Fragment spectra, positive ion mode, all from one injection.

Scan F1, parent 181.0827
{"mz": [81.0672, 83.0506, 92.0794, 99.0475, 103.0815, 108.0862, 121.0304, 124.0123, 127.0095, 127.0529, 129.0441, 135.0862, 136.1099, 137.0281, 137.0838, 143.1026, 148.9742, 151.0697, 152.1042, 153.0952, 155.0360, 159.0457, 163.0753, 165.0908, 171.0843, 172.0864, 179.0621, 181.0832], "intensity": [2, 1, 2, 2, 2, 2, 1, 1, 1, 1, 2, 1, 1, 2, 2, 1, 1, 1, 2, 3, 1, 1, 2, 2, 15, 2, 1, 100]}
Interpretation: Tentative composition C8H14NaO3+. This scan alone may not settle the call. RT = 57 s

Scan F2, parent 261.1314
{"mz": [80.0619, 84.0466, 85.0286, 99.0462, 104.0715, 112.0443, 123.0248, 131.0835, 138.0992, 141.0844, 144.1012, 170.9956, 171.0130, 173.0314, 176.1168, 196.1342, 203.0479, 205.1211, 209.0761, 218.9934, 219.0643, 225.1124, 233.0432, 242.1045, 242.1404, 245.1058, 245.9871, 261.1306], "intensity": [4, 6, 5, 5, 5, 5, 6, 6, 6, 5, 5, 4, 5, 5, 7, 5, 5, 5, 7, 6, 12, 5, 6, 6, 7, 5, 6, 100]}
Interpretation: Tentative composition C10H22NaO6+. Another ion of the same compound would help confirm this. RT = 37 s

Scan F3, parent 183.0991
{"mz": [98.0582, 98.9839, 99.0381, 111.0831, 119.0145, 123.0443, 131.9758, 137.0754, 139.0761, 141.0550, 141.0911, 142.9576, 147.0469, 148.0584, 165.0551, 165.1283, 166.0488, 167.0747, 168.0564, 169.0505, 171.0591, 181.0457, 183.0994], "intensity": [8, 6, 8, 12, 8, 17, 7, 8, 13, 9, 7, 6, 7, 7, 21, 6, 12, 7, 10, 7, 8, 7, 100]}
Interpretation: Reads as inorganic or metal-containing ion. This scan alone may not settle the call. RT = 44 s

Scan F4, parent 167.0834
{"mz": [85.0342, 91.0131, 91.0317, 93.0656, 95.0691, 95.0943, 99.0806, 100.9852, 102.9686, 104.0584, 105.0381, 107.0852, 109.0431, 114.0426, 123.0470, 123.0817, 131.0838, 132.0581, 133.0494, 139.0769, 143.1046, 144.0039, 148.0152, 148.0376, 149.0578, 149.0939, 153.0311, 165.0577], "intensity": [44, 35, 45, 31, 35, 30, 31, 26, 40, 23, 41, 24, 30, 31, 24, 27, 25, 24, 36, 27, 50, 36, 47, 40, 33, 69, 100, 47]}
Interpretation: By mass alone: 99.0806 C6H11O+. RT = 47 s

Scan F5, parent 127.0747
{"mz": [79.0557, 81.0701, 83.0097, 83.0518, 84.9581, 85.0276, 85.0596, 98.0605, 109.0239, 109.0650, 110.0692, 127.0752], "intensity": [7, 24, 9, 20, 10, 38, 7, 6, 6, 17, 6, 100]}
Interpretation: Neutral losses: H2O to 109.0650, C3H6 to 85.0276, CH2O2 to 81.0701. Tentative composition C7H11O2+. This scan alone may not settle the call. RT = 34 s.
Ranked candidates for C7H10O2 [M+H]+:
2-(Ethoxymethyl)furan, CCOCc1ccco1 47%
5-methylhex-4-ene-2,3-dione, CC(=O)C(=O)C=C(C)C 9%
5-methyl-3-oxohex-4-enal, CC(C)=CC(=O)CC=O 3%
other 41%

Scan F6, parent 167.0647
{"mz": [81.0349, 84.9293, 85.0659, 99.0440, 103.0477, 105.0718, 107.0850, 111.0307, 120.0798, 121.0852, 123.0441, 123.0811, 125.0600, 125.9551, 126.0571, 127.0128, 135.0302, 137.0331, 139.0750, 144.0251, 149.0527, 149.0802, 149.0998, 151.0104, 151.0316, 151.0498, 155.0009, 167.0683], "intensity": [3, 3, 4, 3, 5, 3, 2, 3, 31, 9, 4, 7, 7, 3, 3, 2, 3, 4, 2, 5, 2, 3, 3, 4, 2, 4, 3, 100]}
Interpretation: Neutral losses: CH2O2 + H2O to 103.0477. By mass alone: 107.0850 C8H11+, 99.0440 C5H7O2+. RT = 36 s

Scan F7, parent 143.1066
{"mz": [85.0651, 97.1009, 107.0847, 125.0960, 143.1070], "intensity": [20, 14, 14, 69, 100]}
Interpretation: Neutral losses: H2O to 125.0960, 2 H2O to 107.0847, CH2O2 to 97.1009. Fragments: 125.0960 C8H13O+, 107.0847 C8H11+, 97.1009 C7H13+, 85.0651 C5H9O+. C8H15O2+; most likely C8H14O2 as [M+H]+. No structure assigned. RT = 47 s

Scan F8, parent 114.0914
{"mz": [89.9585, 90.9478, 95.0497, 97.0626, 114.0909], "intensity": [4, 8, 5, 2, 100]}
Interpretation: Composition C6H12NO+; not identified further. RT = 55 s

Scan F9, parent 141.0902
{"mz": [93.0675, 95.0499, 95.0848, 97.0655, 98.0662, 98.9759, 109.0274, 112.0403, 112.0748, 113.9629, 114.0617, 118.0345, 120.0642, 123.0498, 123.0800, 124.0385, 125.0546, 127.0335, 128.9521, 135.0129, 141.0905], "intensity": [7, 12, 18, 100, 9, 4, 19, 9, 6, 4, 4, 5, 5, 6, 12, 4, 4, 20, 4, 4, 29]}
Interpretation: Neutral losses: H2O to 123.0800, CH2O2 to 95.0848. Composition C8H13O2+; not identified further. This scan alone may not settle the call. RT = 33 s

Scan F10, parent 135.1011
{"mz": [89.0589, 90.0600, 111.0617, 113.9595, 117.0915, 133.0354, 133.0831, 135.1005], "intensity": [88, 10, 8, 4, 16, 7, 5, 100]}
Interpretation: Neutral losses: H2O to 117.0915, C2H6O to 89.0589. Fragments: 117.0915 C6H13O2+, 89.0589 C4H9O2+. [M+H]+ of C6H14O3, probably 2-(2-Ethoxyethoxy)ethanol, CCOCCOCCO. RT = 44 s.
Ranked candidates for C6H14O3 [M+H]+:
2-(2-Ethoxyethoxy)ethanol, CCOCCOCCO 79%
other 21%

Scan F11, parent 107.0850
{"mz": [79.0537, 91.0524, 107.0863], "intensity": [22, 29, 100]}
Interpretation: Neutral losses: C2H4 to 79.0537. Tentative composition C8H11+. RT = 52 s

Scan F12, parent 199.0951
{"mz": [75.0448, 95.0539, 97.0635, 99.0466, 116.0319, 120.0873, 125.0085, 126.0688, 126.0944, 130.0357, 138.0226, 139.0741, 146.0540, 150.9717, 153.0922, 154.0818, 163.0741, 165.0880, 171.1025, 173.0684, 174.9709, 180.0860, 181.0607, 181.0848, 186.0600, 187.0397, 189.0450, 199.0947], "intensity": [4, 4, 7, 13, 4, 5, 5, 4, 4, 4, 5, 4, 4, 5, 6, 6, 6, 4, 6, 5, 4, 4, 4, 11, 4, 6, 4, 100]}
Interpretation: Neutral losses: H2O to 181.0848, 2 H2O to 163.0741, C2H4O2 to 139.0741. Tentative composition C8H16NaO4+. This scan alone may not settle the call. RT = 41 s

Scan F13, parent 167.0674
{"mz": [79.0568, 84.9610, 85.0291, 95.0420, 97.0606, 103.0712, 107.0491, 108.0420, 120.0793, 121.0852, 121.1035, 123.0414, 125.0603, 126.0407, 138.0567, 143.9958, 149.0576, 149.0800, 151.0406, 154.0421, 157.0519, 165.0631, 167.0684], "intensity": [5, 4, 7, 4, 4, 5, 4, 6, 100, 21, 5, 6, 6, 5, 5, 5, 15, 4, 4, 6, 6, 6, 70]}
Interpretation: Neutral losses: H2O to 149.0576. By mass alone: 85.0291 C4H5O2+. RT = 34 s

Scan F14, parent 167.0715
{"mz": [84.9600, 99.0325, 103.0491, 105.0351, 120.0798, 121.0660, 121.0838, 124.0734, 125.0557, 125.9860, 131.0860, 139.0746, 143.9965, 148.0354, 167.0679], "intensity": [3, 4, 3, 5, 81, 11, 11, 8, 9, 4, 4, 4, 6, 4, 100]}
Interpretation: Neutral losses: CH2O2 to 121.0660. RT = 35 s

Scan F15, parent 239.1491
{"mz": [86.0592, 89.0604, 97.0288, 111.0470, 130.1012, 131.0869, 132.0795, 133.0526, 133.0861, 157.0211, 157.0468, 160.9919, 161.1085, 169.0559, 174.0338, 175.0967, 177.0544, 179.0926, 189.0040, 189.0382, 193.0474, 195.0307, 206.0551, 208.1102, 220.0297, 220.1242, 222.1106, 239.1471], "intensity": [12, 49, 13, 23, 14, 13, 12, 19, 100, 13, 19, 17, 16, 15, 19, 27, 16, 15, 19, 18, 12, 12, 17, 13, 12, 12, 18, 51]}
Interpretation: Peaks explained: 175.0967 C8H15O4+, 133.0861 C6H13O3+, 97.0288 C5H5O2+, 89.0604 C4H9O2+. Tentatively pentaethylene glycol, OCCOCCOCCOCCOCCO or a related isomer (C10H22O6, [M+H]+). RT = 39 s

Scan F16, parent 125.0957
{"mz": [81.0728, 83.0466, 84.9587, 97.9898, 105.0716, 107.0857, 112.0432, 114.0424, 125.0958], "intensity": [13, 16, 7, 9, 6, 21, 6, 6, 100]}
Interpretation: Neutral losses: H2O to 107.0857. Composition C8H13O+; not identified further. This scan alone may not settle the call. RT = 47 s

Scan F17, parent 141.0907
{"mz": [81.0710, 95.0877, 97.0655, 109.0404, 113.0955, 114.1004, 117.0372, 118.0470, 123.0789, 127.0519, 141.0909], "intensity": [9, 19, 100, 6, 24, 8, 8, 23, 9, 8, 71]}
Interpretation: Neutral losses: CO to 113.0955. Composition C8H13O2+; not identified further. This scan alone may not settle the call. RT = 59 s

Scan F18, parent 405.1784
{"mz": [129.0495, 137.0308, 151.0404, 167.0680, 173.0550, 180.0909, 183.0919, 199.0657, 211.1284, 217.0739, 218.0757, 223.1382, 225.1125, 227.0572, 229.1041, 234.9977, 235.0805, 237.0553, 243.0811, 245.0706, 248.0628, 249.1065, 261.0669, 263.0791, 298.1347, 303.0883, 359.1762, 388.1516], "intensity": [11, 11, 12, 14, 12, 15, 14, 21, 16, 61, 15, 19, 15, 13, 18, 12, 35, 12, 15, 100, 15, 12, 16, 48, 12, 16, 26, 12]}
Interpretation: Neutral losses: NH3 to 388.1516. By mass alone: 173.0550 C6H9N2O4+. RT = 52 s

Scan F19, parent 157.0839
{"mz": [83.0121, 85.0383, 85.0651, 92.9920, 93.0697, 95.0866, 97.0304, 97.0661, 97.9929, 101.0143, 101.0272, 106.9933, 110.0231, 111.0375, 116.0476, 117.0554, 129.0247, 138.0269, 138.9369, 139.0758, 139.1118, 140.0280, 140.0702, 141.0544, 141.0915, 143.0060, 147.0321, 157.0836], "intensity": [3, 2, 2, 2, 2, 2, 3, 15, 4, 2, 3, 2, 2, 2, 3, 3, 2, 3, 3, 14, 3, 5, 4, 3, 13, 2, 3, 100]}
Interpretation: Tentative composition C6H14NaO3+. Another ion of the same compound would help confirm this. RT = 40 s
